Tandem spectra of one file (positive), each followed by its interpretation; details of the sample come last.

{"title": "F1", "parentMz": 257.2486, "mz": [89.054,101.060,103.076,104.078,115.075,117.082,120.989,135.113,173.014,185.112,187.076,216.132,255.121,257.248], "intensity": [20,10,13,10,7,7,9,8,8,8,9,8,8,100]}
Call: The ion is C16H33O2+. This scan alone may not settle the call. Elutes at 7.5 min.

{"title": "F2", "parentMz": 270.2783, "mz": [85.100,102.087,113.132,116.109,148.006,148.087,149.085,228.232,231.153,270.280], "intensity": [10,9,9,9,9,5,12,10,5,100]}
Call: Tentative composition C17H36NO+. Elutes at 7.2 min.

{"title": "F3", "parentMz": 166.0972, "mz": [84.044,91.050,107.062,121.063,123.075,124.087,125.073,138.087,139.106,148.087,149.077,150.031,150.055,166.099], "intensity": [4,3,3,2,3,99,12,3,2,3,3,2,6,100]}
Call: Ion C8H12N3O+, likely [M+H]+ of C8H11N3O; structure open. This scan alone may not settle the call. (p = 0.84). Elutes at 7.8 min.
Annotated peaks: 84.044 C4H6NO+; 124.087 C6H10N3+; 166.099 precursor

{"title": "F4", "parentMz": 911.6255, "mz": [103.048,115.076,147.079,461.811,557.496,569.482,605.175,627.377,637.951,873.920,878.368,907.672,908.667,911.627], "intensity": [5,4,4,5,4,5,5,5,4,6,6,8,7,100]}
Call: The ion is C45H92NaO16+. Another ion of the same compound would help confirm this. Elutes at 6.2 min.

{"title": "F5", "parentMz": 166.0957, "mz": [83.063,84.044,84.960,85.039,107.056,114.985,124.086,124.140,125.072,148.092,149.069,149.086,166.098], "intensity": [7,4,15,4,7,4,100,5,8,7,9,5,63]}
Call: Neutral losses: C2H2O to 124.086. Candidate ion formulas, none certain: C6H13N3NaO+, score 0.11. Elutes at 6.5 min.

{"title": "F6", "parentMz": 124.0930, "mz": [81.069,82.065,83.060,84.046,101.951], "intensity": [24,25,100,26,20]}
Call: Unassigned. Elutes at 7.6 min.

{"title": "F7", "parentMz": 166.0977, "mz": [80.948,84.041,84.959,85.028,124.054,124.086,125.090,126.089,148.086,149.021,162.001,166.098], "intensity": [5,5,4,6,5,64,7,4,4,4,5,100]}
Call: Tentative composition C8H12N3O+. This scan alone may not settle the call. (p = 0.62). Elutes at 7.3 min.
Candidates for C8H11N3O [M+H]+, with the chance of each: N-(4,6-dimethylpyrimidin-2-yl)acetamide, CC(=O)Nc1nc(C)cc(C)n1 (0.20); not listed (0.80)
Annotated peaks: 124.086 C6H10N3+; 148.086 C8H10N3+; 166.098 precursor

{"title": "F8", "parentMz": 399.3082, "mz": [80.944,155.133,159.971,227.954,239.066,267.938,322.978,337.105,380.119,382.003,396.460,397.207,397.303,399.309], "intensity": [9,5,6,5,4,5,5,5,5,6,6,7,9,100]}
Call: Tentative composition C21H44NaO5+. Another ion of the same compound would help confirm this. Elutes at 6.5 min.

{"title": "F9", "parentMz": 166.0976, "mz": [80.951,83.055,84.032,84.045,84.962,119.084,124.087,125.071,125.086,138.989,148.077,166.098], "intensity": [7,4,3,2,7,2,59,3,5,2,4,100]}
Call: Ion C8H12N3O+, likely [M+H]+ of C8H11N3O; structure open. This scan alone may not settle the call. (p = 0.78). Elutes at 7.6 min.
Annotated peaks: 84.045 C4H6NO+; 124.087 C6H10N3+; 125.071 C6H9N2O+; 166.098 precursor

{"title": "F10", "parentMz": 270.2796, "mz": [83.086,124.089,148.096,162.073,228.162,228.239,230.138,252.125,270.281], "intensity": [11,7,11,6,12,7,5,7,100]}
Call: Tentative composition C17H36NO+. This scan alone may not settle the call. Elutes at 7.2 min.

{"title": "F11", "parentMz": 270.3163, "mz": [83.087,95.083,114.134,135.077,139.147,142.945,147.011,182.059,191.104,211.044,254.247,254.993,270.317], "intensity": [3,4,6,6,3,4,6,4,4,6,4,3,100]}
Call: Tentative composition C18H40N+. Elutes at 6.6 min.

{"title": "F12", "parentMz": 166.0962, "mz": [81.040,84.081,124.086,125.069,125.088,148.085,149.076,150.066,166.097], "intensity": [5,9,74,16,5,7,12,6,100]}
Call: Neutral losses: C2H2O to 124.086. Fragments with one fitting formula: 84.081 C5H10N+. Elutes at 7.2 min.

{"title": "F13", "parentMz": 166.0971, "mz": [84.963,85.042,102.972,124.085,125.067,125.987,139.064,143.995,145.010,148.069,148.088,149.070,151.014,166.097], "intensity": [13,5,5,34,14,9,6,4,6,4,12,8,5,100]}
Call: Tentative composition C8H12N3O+. Elutes at 6.7 min.

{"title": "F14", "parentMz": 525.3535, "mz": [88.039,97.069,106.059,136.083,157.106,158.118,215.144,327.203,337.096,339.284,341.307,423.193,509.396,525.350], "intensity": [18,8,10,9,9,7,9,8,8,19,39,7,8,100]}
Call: Fragments with one fitting formula: 158.118 C8H16NO2+, 88.039 C3H6NO2+. Elutes at 6.6 min.

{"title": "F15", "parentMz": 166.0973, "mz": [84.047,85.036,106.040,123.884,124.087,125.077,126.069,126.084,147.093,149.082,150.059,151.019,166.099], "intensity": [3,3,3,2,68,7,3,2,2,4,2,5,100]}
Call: Ion C8H12N3O+, likely [M+H]+ of C8H11N3O; structure open. This scan alone may not settle the call. (p = 0.71). Elutes at 7.5 min.
Candidates for C8H11N3O [M+H]+, with the chance of each: N-(2,5-dimethylpyrimidin-4-yl)acetamide, CC(=O)Nc1nc(C)ncc1C (in silico) (0.05); N-(2,6-dimethylpyrimidin-4-yl)acetamide, CC(=O)Nc1cc(C)nc(C)n1 (in silico) (0.04); N-(4,6-dimethylpyrimidin-2-yl)acetamide, CC(=O)Nc1nc(C)cc(C)n1 (0.04); not listed (0.87)
Annotated peaks: 124.087 C6H10N3+; 166.099 precursor

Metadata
Instrument: impact
Run details: method: C18 reverse phase, ESI positive, Maxis Impact HD; run type: blank
Data set: Malawi Legume Study
Tags: Stool, metabolomics
